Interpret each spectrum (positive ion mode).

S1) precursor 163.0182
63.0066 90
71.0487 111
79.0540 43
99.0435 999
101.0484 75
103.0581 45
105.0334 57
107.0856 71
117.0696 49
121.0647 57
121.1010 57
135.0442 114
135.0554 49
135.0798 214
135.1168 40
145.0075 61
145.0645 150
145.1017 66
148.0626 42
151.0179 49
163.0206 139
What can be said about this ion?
Small ions: 71.0487 C4H7O+. Retention 49 s.

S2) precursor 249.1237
72.0803 14 C4H10N+ (C9H7NO3 lost)
158.0964 17 C11H12N+ (C2H5NO3 lost)
187.1227 217 C12H15N2+ (CH2O3 lost)
202.0860 39 C12H12NO2+ (CH5NO lost)
203.0694 9 C12H11O3+ (CH6N2 lost)
221.0927 9
230.9451 10
231.0764 14
231.1129 121 C13H15N2O2+ (H2O lost)
249.1234 999 C13H17N2O3+ precursor
Annotation?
Ion C13H17N2O3+, likely [M+H]+ of C13H16N2O3; structure open. Estimated probability 0.71. Retention 86 s.

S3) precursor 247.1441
99.0432 7 C5H7O2+ (C9H12N2 lost)
115.0385 10
159.0796 7 C11H11O+ (C3H8N2O lost)
173.0952 6 C12H13O+ (C2H6N2O lost)
187.0739 11 C12H11O2+ (C2H8N2 lost)
187.1109 8 C13H15O+ (CH4N2O lost)
201.0891 15
201.1251 7
202.1214 6 C13H16NO+ (CH3NO lost)
203.1186 14
203.1530 10 C13H19N2+ (CO2 lost)
205.0824 8
219.0775 7
219.0997 6
219.1172 11
219.1503 10
229.0596 9
229.0960 12
229.1331 103 C14H17N2O+ (H2O lost)
230.0797 6
230.1168 6 C14H16NO2+ (NH3 lost)
247.1432 999 C14H19N2O2+ precursor
Identity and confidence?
The ion is C14H19N2O2+. A better scan would help confirm this. Estimated probability 0.97. Retention 170 s.

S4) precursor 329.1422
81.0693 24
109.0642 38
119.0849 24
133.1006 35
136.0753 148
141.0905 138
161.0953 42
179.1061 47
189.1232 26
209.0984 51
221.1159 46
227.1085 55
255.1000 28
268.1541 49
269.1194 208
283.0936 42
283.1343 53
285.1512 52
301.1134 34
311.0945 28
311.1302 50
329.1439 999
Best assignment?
Mass differences fit H2O to 311.1302, CO2 to 285.1512, C2H4O2 to 269.1194. Small ions: 141.0905 C8H13O2+, 136.0753 C8H10NO+, 133.1006 C10H13+, 119.0849 C9H11+, 109.0642 C7H9O+, 81.0693 C6H9+. Often a marker: 136.0753 (tyrosine immonium); isomers are possible. Retention 186 s.

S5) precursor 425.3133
81.0693 44 C6H9+
95.0848 58 C7H11+
109.1006 46 C8H13+
133.1005 57 C10H13+
142.0255 123 C2H9NO4P+
211.1472 50 C16H19+
266.2830 504 C18H36N+ (C2H10NO5P lost)
284.2578 64 C17H34NO2+ (C3H12NO3P lost)
284.2938 999 C18H38NO+ (C2H8NO4P lost)
379.1836 49
379.2238 43
382.2696 88 C18H41NO5P+ (C2H5N lost)
407.1793 67
407.2177 40
407.2551 65
Best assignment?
Ion C20H46N2O5P+, likely [M+H]+ of C20H45N2O5P; structure open. Estimated probability 0.88. Retention 474 s.
Chance of each structure for C20H45N2O5P [M+H]+: CCCCCCCCCCCCCCCC(O)C(N)COP(=O)(O)OCCN (in silico) (19%); none of these (81%)

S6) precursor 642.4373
104.1063 999 C5H14NO+
132.1013 342 C6H14NO2+
178.1066 89 C7H16NO4+
184.0733 117 C9H12O4+•
486.3752 61
560.3788 48
What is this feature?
Best ion formula, uncertain: C38H60NO7+. Estimated probability 0.70. Retention 571 s.
Chance of each structure for C38H59NO7 [M+H]+: CCC=CCC=CCC=CCC=CCC=CCC=CCC=CCC=CCCC(=O)OCC(O)COC(OCC[N+](C)(C)C)C(=O)[O-] (in silico) (14%); none of these (86%)

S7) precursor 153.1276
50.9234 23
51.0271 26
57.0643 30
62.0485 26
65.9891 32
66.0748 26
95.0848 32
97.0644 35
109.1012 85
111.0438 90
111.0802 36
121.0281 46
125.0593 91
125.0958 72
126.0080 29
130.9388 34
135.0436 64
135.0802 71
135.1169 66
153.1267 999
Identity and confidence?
The ion is C10H17O+. Retention 924 s.

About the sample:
Source given for the study: environmental samples
Mass spectrometer: LTQ Orbitrap Elite
Study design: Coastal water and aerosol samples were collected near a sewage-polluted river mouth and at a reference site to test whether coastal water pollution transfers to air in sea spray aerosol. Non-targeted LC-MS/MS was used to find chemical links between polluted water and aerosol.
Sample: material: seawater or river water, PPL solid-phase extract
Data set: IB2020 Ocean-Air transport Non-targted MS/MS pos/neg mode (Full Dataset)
